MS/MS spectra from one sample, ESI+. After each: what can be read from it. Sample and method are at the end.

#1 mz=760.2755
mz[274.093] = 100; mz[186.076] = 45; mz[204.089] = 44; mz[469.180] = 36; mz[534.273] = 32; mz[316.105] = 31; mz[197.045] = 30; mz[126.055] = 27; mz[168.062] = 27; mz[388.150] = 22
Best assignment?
Unassigned. Retention 1.6 min.

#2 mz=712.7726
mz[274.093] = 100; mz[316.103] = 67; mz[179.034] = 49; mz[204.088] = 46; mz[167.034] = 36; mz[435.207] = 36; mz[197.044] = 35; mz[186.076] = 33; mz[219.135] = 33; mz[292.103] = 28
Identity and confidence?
No annotation. Retention 1.6 min.

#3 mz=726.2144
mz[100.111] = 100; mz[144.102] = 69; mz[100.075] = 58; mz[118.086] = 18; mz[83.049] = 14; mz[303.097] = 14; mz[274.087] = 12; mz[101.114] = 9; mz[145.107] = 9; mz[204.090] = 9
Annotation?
By mass alone: 144.102 C7H14NO2+, 118.086 C5H12NO2+, 100.111 C6H14N+. Retention 1.6 min.

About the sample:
Species: Mus musculus
Instrument: impact
Genotype: ApoE knockout
Material: feces
Dataset: ApoE-Knockout Mice Hypoxia Antibiotics
Repository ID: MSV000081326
